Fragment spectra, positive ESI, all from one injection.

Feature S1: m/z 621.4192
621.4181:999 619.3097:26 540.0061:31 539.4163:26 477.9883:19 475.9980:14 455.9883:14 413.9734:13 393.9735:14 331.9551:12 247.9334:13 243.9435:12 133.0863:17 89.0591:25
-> Fragments with one fitting formula: 89.0591 C4H9O2+. Commonly read as 89.0591 (polyethylene glycol unit), though other structures fit. Formula: undetermined. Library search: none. Retention time: 342 s.

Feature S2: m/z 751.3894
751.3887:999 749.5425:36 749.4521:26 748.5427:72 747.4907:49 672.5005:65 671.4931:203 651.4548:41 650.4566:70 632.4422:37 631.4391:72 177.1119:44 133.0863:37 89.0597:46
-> Fragments with one fitting formula: 89.0597 C4H9O2+. Commonly read as 89.0597 (polyethylene glycol unit), though other structures fit. Formula: undetermined. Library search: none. Retention time: 347 s.

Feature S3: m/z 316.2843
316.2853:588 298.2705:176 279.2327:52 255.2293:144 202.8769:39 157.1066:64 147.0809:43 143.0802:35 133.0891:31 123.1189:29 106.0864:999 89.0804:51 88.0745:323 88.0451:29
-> Tentatively N,N-bis(2-hydroxyethyl)tetradecanamide, CCCCCCCCCCCCCC(=O)N(CCO)CCO or a related isomer (C18H37NO3, [M+H]+). A better scan would help confirm this. Retention time: 347 s.
Ranked candidates for C18H37NO3 [M+H]+: N,N-bis(2-hydroxyethyl)tetradecanamide, CCCCCCCCCCCCCC(=O)N(CCO)CCO (0.62); not listed (0.38)
Peak assignments: 316.2853 C18H38NO3+ (precursor); 106.0864 C4H12NO2+

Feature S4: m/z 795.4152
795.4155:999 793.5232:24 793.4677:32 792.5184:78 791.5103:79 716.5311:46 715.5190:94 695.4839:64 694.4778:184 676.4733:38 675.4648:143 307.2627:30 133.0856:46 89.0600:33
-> Fragments with one fitting formula: 89.0600 C4H9O2+. Commonly read as 89.0600 (polyethylene glycol unit), though other structures fit. Formula: undetermined. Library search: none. Retention time: 348 s.

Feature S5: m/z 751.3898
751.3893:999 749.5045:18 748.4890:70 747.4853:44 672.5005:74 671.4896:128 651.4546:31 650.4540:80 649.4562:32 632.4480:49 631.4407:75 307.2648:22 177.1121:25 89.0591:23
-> Fragments with one fitting formula: 89.0591 C4H9O2+. Commonly read as 89.0591 (polyethylene glycol unit), though other structures fit. Formula: undetermined. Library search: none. Retention time: 348 s.

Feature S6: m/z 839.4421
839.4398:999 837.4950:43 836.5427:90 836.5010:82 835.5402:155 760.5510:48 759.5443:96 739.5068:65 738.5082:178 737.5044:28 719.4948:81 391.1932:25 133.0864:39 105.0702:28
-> Fragments with one fitting formula: 105.0702 C8H9+. Formula: undetermined. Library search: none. Retention time: 349 s.

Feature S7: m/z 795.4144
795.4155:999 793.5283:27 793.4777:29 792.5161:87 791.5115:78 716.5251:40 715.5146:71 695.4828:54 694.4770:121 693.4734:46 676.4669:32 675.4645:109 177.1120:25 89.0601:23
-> Fragments with one fitting formula: 89.0601 C4H9O2+. Commonly read as 89.0601 (polyethylene glycol unit), though other structures fit. Formula: undetermined. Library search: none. Retention time: 349 s.

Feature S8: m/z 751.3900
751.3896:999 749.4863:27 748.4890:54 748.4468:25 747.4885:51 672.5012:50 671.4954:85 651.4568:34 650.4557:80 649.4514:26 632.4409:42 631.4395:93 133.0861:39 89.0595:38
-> Fragments with one fitting formula: 89.0595 C4H9O2+. Commonly read as 89.0595 (polyethylene glycol unit), though other structures fit. Formula: undetermined. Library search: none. Retention time: 349 s.

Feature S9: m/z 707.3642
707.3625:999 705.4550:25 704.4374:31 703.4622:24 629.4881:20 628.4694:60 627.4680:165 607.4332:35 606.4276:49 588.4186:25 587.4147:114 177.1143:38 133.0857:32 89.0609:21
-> Formula: undetermined. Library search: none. Retention time: 349 s.

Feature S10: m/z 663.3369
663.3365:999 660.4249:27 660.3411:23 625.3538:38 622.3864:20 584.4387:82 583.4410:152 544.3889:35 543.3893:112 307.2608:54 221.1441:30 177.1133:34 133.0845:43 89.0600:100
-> Fragments with one fitting formula: 89.0600 C4H9O2+. Commonly read as 89.0600 (polyethylene glycol unit), though other structures fit. Formula: undetermined. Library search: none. Retention time: 350 s.

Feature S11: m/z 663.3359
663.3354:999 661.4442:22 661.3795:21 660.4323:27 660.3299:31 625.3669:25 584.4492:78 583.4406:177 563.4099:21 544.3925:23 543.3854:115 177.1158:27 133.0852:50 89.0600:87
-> Fragments with one fitting formula: 89.0600 C4H9O2+. Commonly read as 89.0600 (polyethylene glycol unit), though other structures fit. Formula: undetermined. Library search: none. Retention time: 350 s.

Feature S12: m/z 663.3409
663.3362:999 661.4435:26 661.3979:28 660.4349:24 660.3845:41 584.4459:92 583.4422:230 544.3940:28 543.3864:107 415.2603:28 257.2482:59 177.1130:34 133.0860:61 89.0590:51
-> Fragments with one fitting formula: 89.0590 C4H9O2+. Commonly read as 89.0590 (polyethylene glycol unit), though other structures fit. Formula: undetermined. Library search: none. Retention time: 351 s.

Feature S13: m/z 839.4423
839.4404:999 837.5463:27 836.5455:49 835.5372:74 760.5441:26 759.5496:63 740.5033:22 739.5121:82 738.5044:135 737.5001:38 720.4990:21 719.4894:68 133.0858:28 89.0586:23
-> Formula: undetermined. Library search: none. Retention time: 352 s.

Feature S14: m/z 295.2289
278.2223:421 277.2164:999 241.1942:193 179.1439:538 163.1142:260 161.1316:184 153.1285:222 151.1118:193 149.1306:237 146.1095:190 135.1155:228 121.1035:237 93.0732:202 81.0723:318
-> Formula: undetermined. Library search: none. Retention time: 354 s.

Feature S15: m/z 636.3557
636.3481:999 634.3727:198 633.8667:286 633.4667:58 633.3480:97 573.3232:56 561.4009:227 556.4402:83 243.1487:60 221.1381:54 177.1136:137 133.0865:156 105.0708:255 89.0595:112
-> Fragments with one fitting formula: 89.0595 C4H9O2+. Commonly read as 89.0595 (polyethylene glycol unit), though other structures fit. Formula: undetermined. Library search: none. Retention time: 354 s.

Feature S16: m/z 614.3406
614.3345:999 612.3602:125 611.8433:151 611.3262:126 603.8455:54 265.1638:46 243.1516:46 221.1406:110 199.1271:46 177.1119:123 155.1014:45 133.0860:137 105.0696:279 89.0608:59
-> Fragments with one fitting formula: 105.0696 C8H9+. Formula: undetermined. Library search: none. Retention time: 354 s.

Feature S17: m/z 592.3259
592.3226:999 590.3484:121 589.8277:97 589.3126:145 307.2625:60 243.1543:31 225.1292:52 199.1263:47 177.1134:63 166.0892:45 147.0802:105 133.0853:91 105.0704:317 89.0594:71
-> Fragments with one fitting formula: 105.0704 C8H9+, 89.0594 C4H9O2+. Commonly read as 89.0594 (polyethylene glycol unit), though other structures fit. Formula: undetermined. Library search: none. Retention time: 355 s.

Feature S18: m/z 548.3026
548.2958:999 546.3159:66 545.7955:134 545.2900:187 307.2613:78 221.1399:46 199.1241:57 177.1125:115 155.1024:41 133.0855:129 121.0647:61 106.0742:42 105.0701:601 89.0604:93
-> Fragments with one fitting formula: 121.0647 C8H9O+, 105.0701 C8H9+. Formula: undetermined. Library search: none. Retention time: 356 s.

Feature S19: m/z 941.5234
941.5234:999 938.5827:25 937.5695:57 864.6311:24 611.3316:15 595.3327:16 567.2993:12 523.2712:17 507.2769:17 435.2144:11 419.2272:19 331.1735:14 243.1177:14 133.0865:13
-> Formula: undetermined. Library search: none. Retention time: 356 s.

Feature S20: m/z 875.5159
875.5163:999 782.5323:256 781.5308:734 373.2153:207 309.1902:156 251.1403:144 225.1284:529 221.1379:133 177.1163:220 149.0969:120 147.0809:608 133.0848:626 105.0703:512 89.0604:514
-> Ion C48H75O14+, likely [M+H]+ of C48H74O14; structure open. A better scan would help confirm this. Retention time: 357 s.
Ranked candidates for C48H74O14 [M+H]+: CC(c1ccccc1)c1ccc(OCCOCCOCCOCCOCCOCCOCCOCCOCCOCCOCCOCCOCCO)c(C(C)c2ccccc2)c1 (0.11); not listed (0.89)
Peak assignments: 875.5163 C48H75O14+ (precursor); 373.2153 C26H29O2+; 309.1902 C14H29O7+; 147.0809 C10H11O+; 105.0703 C8H9+

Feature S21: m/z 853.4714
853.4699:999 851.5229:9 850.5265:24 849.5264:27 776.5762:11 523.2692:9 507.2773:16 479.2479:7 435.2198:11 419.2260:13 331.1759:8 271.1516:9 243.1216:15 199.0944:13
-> Formula: undetermined. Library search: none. Retention time: 358 s.

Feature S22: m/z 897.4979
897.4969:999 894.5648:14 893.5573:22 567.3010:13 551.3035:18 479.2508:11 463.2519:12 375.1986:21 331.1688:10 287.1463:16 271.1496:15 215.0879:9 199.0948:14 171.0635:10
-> Best ion formula, uncertain: C48H74NaO14+. Retention time: 358 s.
Peak assignments: 897.4969 C48H74NaO14+ (precursor); 567.3010 C26H47O13+; 375.1986 C16H32NaO8+; 331.1688 C23H23O2+; 287.1463 C12H24NaO6+; 215.0879 C8H16NaO5+

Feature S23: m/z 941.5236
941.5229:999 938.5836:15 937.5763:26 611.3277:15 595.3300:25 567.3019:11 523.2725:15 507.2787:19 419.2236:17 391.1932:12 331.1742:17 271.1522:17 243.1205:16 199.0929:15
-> Formula: undetermined. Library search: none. Retention time: 358 s.

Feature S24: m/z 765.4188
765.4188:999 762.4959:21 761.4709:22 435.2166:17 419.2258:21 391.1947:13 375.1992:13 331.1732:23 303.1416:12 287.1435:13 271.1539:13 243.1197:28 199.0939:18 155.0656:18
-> Best ion formula, uncertain: C42H62NaO11+. Retention time: 358 s.
Ranked candidates for C42H62O11 [M+Na]+: CC(C)(c1ccccc1)c1cc(C(C)(C)c2ccccc2)c(OCCOCCOCCOCCOCCO)cc1OCCOCCOCCOCCO (0.19); not listed (0.81)
Peak assignments: 765.4188 C42H62NaO11+ (precursor); 435.2166 C27H31O5+; 303.1416 C12H24NaO7+; 287.1435 C21H19O+; 271.1539 C14H23O5+; 243.1197 C10H20NaO5+; 199.0939 C8H16NaO4+

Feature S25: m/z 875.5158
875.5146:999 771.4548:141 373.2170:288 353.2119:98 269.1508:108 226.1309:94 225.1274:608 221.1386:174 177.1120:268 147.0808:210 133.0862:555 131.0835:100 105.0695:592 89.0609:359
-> Ion C48H75O14+, likely [M+H]+ of C48H74O14; structure open. Retention time: 360 s.
Ranked candidates for C48H74O14 [M+H]+: CC(c1ccccc1)c1ccc(OCCOCCOCCOCCOCCOCCOCCOCCOCCOCCOCCOCCOCCO)c(C(C)c2ccccc2)c1 (0.18); not listed (0.82)
Peak assignments: 875.5146 C48H75O14+ (precursor); 373.2170 C26H29O2+; 353.2119 C23H29O3+; 225.1274 C16H17O+; 147.0808 C10H11O+; 105.0695 C8H9+

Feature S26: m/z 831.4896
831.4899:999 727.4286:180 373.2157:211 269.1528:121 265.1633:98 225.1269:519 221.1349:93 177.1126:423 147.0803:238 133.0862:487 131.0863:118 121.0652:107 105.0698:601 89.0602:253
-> Fragments with one fitting formula: 121.0652 C8H9O+, 105.0698 C8H9+, 89.0602 C4H9O2+. Commonly read as 89.0602 (polyethylene glycol unit), though other structures fit. Formula: undetermined. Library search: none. Retention time: 361 s.

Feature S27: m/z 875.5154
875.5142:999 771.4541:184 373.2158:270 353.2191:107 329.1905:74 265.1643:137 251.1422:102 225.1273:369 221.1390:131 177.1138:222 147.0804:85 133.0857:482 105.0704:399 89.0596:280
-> Ion C48H75O14+, likely [M+H]+ of C48H74O14; structure open. Retention time: 362 s.
Ranked candidates for C48H74O14 [M+H]+: CC(c1ccccc1)c1ccc(OCCOCCOCCOCCOCCOCCOCCOCCOCCOCCOCCOCCOCCO)c(C(C)c2ccccc2)c1 (0.18); not listed (0.82)
Peak assignments: 875.5142 C48H75O14+ (precursor); 771.4541 C40H67O14+; 373.2158 C26H29O2+; 329.1905 C24H25O+; 265.1643 C12H25O6+; 251.1422 C18H19O+; 225.1273 C16H17O+; 147.0804 C10H11O+; 105.0704 C8H9+

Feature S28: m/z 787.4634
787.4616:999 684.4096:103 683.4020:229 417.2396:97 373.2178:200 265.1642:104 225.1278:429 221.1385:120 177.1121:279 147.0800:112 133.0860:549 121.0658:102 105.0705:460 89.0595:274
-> Fragments with one fitting formula: 89.0595 C4H9O2+. Commonly read as 89.0595 (polyethylene glycol unit), though other structures fit. Formula: undetermined. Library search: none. Retention time: 363 s.

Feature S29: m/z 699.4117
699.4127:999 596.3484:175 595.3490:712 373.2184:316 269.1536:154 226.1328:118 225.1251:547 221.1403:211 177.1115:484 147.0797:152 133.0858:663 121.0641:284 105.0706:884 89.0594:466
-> Fragments with one fitting formula: 89.0594 C4H9O2+. Commonly read as 89.0594 (polyethylene glycol unit), though other structures fit. Formula: undetermined. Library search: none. Retention time: 363 s.
